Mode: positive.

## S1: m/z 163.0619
56.0494:11 61.0282:8[C2H5O2+] 69.0333:48[C4H5O+ (C2H6O4 lost)] 73.0281:15[C3H5O2+ (C3H6O3 lost)] 74.0235:100 74.0602:9 75.0262:12 81.0337:11[C5H5O+ (CH6O4 lost)] 83.0127:11[C4H3O2+ (C2H8O3 lost)] 85.0284:64[C4H5O2+ (C2H6O3 lost)] 97.0285:12[C5H5O2+ (CH6O3 lost)] 99.0436:7[C5H7O2+ (CH2O2 + H2O lost)] 102.0553:19 149.0276:6
The ion is C6H11O5+. Another ion of the same compound would help confirm this. RT = 5.2 min

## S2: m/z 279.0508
69.0334:5[C4H5O+] 73.0284:2 81.0337:3 85.0284:62[C4H5O2+] 86.0318:3 87.0441:2 91.0390:3 97.0285:18[C5H5O2+] 98.9843:100[H4O4P+] 99.0439:3 109.0286:6[C6H5O2+] 115.0392:2 127.0392:14[C6H7O3+] 145.0500:8[C6H9O4+]
Tentatively O=P(O)(O)OC(O)C(O)C(O)C(O)C(O)CO (C6H15O10P, [M+H]+). RT = 5.2 min.
Chance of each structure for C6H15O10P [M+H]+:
- O=P(O)(O)OC(O)C(O)C(O)C(O)C(O)CO, p=54%
- none of these, p=46%

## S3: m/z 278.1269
69.0335:6[C4H5O+] 70.0649:8[C4H8N+] 85.0284:69[C4H5O2+] 97.0285:19[C5H5O2+] 98.9843:100 116.0708:17[C5H10NO2+] 127.0393:14[C6H7O3+] 128.0707:13[C6H10NO2+] 145.0498:8[C6H9O4+] 214.1075:18[C10H16NO4+ (CH2O2 + H2O lost)] 232.1180:22[C10H18NO5+ (CH2O2 lost)] 242.1026:45[C11H16NO5+ (2 H2O lost)] 243.1057:6 260.1131:29[C11H18NO6+ (H2O lost)]
Ion C11H20NO7+, likely [M+H]+ of C11H19NO7; structure open. RT = 5.3 min

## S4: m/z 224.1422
70.0648:10[C4H8N+] 83.0602:10[C4H7N2+] 86.0962:8[C5H12N+] 95.0606:100[C5H7N2+] 96.0642:6 98.9839:28 109.0757:6[C6H9N2+] 110.0605:9[C6H8NO+] 122.0710:5[C6H8N3+] 124.0882:8 151.1229:47[C9H15N2+ (C2H3NO2 lost)] 178.1347:56[C10H16N3+ (CH2O2 lost)] 180.1498:7[C10H18N3+ (CO2 lost)] 224.1399:38[precursor]
Best ion formula, uncertain: C11H18N3O2+. RT = 5.4 min

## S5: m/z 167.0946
81.0447:100[C4H5N2+ (C3H6N2O lost)] 82.0481:5 122.0715:38[C6H8N3+ (CH3NO lost)] 123.0752:3 139.0980:20[C6H11N4+ (CO lost)] 140.1010:2 167.0930:8[precursor]
Tentatively 4-amino-5-formamidomethyl-2-methylpyrimidine, Cc1ncc(CNC=O)c(N)n1 (C7H10N4O, [M+H]+). RT = 5.4 min.
Chance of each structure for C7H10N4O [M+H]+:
- 4-amino-5-formamidomethyl-2-methylpyrimidine, Cc1ncc(CNC=O)c(N)n1, p=65%
- none of these, p=35%

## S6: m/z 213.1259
69.0334:11[C4H5O+] 70.0650:36[C4H8N+] 71.0489:13[C4H7O+] 97.0284:19[C5H5O2+] 99.0442:27[C5H7O2+] 109.0284:12[C6H5O2+] 116.0706:35[C5H10NO2+ (C5H7NO lost)] 121.0763:41[C7H9N2+ (C3H8O3 lost)] 135.0921:27[C8H11N2+ (C2H6O3 lost)] 145.0510:19 177.1038:26 195.1131:46[C10H15N2O2+ (H2O lost)] 198.1121:14 213.1235:100[precursor]
Best ion formula, uncertain: C10H17N2O3+. This spectrum alone may not be enough to confirm it. RT = 5.4 min

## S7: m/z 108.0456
56.9641:5 65.0388:8[C5H5+ (HNCO lost)] 68.0124:27[C3H2NO+ (C3H4 lost)] 69.0154:5 79.0177:17[C5H3O+ (CH3N lost)] 80.0494:100[C5H6N+ (CO lost)] 81.0332:27[C5H5O+ (HCN lost)] 82.0396:8 83.0490:9 92.0519:5 93.0566:20 96.0436:5 106.0652:9 108.0443:77[precursor]
The ion is C6H6NO+. A better scan would help confirm this. RT = 5.4 min

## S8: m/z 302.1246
130.0975:10 136.0614:16[C4H10NO4+] 143.0316:29[C4H8NaO4+] 152.0579:17 182.0785:58[C7H13NNaO3+] 201.0612:33 202.0687:23[C6H13NNaO5+] 203.0529:61[C6H12NaO6+ (C5H9NO lost)] 204.1002:18 222.1107:39[C10H17NNaO3+ (CH4O4 lost)] 240.1191:10 266.1012:18 284.1112:11[C11H19NNaO6+ (H2O lost)] 302.1207:100[precursor]
Ion C11H21NNaO7+, likely [M+Na]+ of C11H21NO7; structure open. Another ion of the same compound would help confirm this. RT = 5.5 min

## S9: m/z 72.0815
53.0375:3 55.0539:9[C4H7+ (NH3 lost)] 56.0491:47[C3H6N+ (CH4 lost)] 57.0569:100 58.0603:6 70.0652:8 72.0810:73[precursor]
The ion is C4H10N+. RT = 5.6 min

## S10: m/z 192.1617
59.0491:7[C3H7O+] 70.0654:6[C4H8N+] 79.0540:4[C6H7+] 81.0695:9[C6H9+] 96.0808:5[C6H10N+ (C3H12O3 lost)] 98.0966:100[C6H12N+ (C3H10O3 lost)] 99.1000:6 114.0914:6[C6H12NO+ (C3H10O2 lost)] 116.1071:20[C6H14NO+ (C3H8O2 lost)] 138.1276:3 156.1385:13[C9H18NO+ (2 H2O lost)] 174.1494:31[C9H20NO2+ (H2O lost)] 175.1531:3 192.1596:23[precursor]
[M+H]+ of C9H21NO3, probably Triisopropanolamine, CC(O)CN(CC(C)O)CC(C)O. RT = 5.6 min.
Chance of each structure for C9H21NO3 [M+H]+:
- Triisopropanolamine, CC(O)CN(CC(C)O)CC(C)O, p=86%
- none of these, p=14%

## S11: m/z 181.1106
81.0448:100[C4H5N2+] 82.0283:1 82.0482:5 110.0712:3 122.0716:40[C6H8N3+ (C2H5NO lost)] 123.0754:3 139.0982:23[C6H11N4+ (C2H2O lost)] 163.0979:1 181.1088:26[precursor]
Tentatively N-[(4-amino-2-methylpyrimidin-5-yl)methyl]acetamide, CC(=O)NCc1cnc(C)nc1N (C8H12N4O, [M+H]+). Likely class: Diazines. RT = 5.6 min.
Chance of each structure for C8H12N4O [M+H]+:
- N-[(4-amino-2-methylpyrimidin-5-yl)methyl]acetamide, CC(=O)NCc1cnc(C)nc1N, p=57%
- none of these, p=43%

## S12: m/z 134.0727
66.0340:2[C4H4N+ (C3H4N2 lost)] 80.0496:2[C5H6N+ (C2H2N2 lost)] 92.0246:1[C4H2N3+ (C3H6 lost)] 92.0495:1[C6H6N+ (CH2N2 lost)] 93.0448:10[C5H5N2+ (C2H3N lost)] 94.0400:2[C4H4N3+ (C3H4 lost)] 107.0608:4[C6H7N2+ (HCN lost)] 109.0512:1 110.0713:2 117.0452:1[C7H5N2+ (NH3 lost)] 118.0401:1[C6H4N3+ (CH4 lost)] 119.0354:13 134.0715:100[precursor]
The ion is C7H8N3+. RT = 5.7 min

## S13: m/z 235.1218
70.0651:21[C4H8N+] 72.0808:2 82.0527:8 83.0603:3 110.0714:80[C5H8N3+] 111.0746:5 138.0665:4[C6H8N3O+ (C5H7NO lost)] 162.1030:12[C9H12N3+ (C2H3NO2 lost)] 166.0615:7[C7H8N3O2+ (C4H7N lost)] 190.0981:2 207.1246:14[C10H15N4O+ (CO lost)] 217.1088:12[C11H13N4O+ (H2O lost)] 218.0931:3 235.1194:100[precursor]
Likely Cyclo(his-pro), O=C1C(Cc2cnc[nH]2)N=C(O)C2CCCN12 or a close isomer (C11H14N4O2, [M+H]+). Likely class: Carboxylic acids and derivatives. RT = 5.8 min.
Chance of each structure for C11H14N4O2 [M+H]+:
- Cyclo(his-pro), O=C1C(Cc2cnc[nH]2)N=C(O)C2CCCN12, p=43%
- none of these, p=57%

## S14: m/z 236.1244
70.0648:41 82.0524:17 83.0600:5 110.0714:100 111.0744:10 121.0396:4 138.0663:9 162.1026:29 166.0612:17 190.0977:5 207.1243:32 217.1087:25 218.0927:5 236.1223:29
[M+H]+ of C11H14N4O2, probably Cyclo(his-pro), O=C1C(Cc2cnc[nH]2)N=C(O)C2CCCN12. The selected precursor is its M+1 isotope peak. RT = 5.8 min

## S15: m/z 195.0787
69.0323:1 70.0652:29[C4H8N+] 84.0443:2 85.0279:2 86.0977:1 98.0598:2 99.0445:2 125.0710:100[C6H9N2O+ (C3H2O2 lost)] 126.0742:7 135.0434:3 148.0765:2 149.1076:1 153.0660:5[C7H9N2O2+ (C2H2O lost)] 195.0762:19[precursor]
Tentatively O=C(O)CC1NC(=O)C2CCCN2C1=O or a related isomer (C9H12N2O4, [M+H-H2O]+). RT = 6.0 min.
Chance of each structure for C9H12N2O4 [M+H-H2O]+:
- O=C(O)CC1NC(=O)C2CCCN2C1=O, p=59%
- none of these, p=41%

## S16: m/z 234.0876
70.0651:32[C4H8N+] 82.0527:12 86.0967:14[C5H12N+] 110.0714:100[C5H8N3+] 111.0743:7 128.1075:5 138.0661:5[C6H8N3O+ (C3H5NaO2 lost)] 146.0604:13[C9H8NO+ (H5N2NaO2 lost)] 162.1031:14 166.0612:7[C7H8N3O2+ (C2H5NaO lost)] 188.1284:22 190.0983:4 207.1246:20 217.1089:16
Ion C9H13N3NaO3+, likely [M+Na]+ of C9H13N3O3; structure open. Another ion of the same compound would help confirm this. RT = 6.0 min

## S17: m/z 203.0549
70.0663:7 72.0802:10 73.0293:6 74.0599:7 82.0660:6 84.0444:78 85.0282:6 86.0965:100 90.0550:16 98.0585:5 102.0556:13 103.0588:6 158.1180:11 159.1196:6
By mass alone: 85.0282 C4H5O2+, 84.0444 C4H6NO+. RT = 6.1 min

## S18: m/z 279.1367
70.0650:100[C4H8N+] 86.0966:16[C5H12N+] 104.0528:31 116.0712:20[C5H10NO2+] 133.0321:19 136.0761:22[C8H10NO+] 150.0593:14 152.0306:7 198.1135:8[C10H16NO3+ (C4H3NO lost)] 201.0452:19 216.1239:20 219.0558:10 244.1186:5 260.1470:6
Ion C14H19N2O4+, likely [M+H]+ of C14H18N2O4; structure open. Likely class: Carboxylic acids and derivatives. RT = 6.1 min

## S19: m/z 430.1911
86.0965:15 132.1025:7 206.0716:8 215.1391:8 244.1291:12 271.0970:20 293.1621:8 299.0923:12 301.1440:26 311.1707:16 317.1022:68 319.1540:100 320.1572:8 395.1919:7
Losses from the precursor: C5H7NO3 to 301.1440. By mass alone: 132.1025 C6H14NO2+, 86.0965 C5H12N+. RT = 6.2 min

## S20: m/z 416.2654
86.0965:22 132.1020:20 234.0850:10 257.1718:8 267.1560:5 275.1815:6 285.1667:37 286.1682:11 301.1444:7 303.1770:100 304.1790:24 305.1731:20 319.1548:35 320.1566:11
By mass alone: 132.1020 C6H14NO2+, 86.0965 C5H12N+. RT = 6.3 min

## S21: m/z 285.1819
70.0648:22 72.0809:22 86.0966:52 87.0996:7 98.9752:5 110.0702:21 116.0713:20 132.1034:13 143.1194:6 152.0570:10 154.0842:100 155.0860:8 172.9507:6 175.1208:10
By mass alone: 116.0713 C5H10NO2+, 86.0966 C5H12N+, 72.0809 C4H10N+, 70.0648 C4H8N+. RT = 6.3 min

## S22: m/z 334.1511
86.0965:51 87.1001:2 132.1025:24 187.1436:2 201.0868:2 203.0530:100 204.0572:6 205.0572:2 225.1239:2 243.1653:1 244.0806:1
By mass alone: 132.1025 C6H14NO2+, 86.0965 C5H12N+. Tentative formulas, best first: C18H24NO3S+ 0.23. RT = 6.4 min

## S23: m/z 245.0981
70.0649:53[C4H8N+] 72.0812:12[C4H10N+] 84.0810:18[C5H10N+] 86.0963:52[C5H12N+] 91.0532:12 116.0712:17[C5H10NO2+] 125.0710:42[C6H9N2O+] 141.1028:12[C7H13N2O+] 153.1020:13[C8H13N2O+ (C2H4O2S lost)] 181.0979:100[C9H13N2O2+ (CH4OS lost)] 197.1639:11 198.1681:13 225.1595:12 226.1638:42
Ion C10H17N2O3S+, likely [M+H]+ of C10H16N2O3S; structure open. RT = 6.4 min.
Chance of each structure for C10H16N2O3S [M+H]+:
- Cyclo(L-Pro-OMet), C[S+]([O-])CCC1NC(=O)C2CCCN2C1=O, p=49%
- none of these, p=51%

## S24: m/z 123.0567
62.9812:1 68.0494:3 70.0641:2 78.0337:32[C5H4N+ (CH3NO lost)] 79.0394:2 79.0531:1 80.0493:100[C5H6N+ (HNCO lost)] 81.0528:8 83.0603:1 84.9596:6 96.0445:12[C5H6NO+ (HCN lost)] 105.0439:2 106.0283:6[C6H4NO+ (NH3 lost)] 123.0554:54[precursor]
[M+H]+ of C6H6N2O, probably Nicotinamide, NC(=O)c1cccnc1. Likely class: Pyridines and derivatives. RT = 6.6 min.
Chance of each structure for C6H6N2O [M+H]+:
- Nicotinamide, NC(=O)c1cccnc1, p=89%
- none of these, p=11%

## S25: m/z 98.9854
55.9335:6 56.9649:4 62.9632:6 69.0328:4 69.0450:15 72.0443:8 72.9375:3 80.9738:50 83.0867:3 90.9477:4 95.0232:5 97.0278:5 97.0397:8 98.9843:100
Losses from the precursor: H2O to 80.9738, 2 H2O to 62.9632. RT = 6.6 min

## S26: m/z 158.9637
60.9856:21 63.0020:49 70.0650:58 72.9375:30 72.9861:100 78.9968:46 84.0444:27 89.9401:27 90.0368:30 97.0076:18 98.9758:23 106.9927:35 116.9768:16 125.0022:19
Reads as inorganic or metal-containing ion. A better scan would help confirm this. RT = 6.6 min

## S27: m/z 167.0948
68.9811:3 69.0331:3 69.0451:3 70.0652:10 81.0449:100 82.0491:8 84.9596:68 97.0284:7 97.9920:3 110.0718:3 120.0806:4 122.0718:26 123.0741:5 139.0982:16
Losses from the precursor: CO to 139.0982, CH3NO to 122.0718. By mass alone: 139.0982 C6H11N4+, 122.0718 C6H8N3+, 97.0284 C5H5O2+, 81.0449 C4H5N2+, 70.0652 C4H8N+. RT = 6.7 min

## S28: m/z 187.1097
55.9345:5 60.0447:15[C2H6NO+] 70.0649:100[C4H8N+] 71.0683:11 72.0803:16[C4H10N+] 84.9598:10 86.0963:26[C5H12N+] 96.0803:6[C6H10N+ (C2H5NO3 lost)] 98.0614:4 116.9719:4 118.9434:6 139.0872:8[C7H11N2O+ (CH4O2 lost)] 144.1024:4[C7H14NO2+ (HNCO lost)] 185.0928:4
Best ion formula, uncertain: C8H15N2O3+. This spectrum alone may not be enough to confirm it. RT = 6.7 min

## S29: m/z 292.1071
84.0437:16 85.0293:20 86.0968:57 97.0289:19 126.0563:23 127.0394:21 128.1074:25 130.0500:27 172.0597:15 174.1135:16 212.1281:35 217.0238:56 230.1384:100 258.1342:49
By mass alone: 130.0500 C5H8NO3+, 128.1074 C7H14NO+, 127.0394 C6H7O3+, 97.0289 C5H5O2+, 86.0968 C5H12N+. RT = 6.8 min

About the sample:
MS platform: maXis
Study design: Paired omics dataset of Pseudomonas, Streptomyces and Nocardia strains grown in different media, with medium controls and blanks. Metabolites were profiled by LC-MS for molecular networking.
Preparation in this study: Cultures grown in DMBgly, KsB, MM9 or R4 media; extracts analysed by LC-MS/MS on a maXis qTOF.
Run type: medium control
Medium: MM9
Dataset: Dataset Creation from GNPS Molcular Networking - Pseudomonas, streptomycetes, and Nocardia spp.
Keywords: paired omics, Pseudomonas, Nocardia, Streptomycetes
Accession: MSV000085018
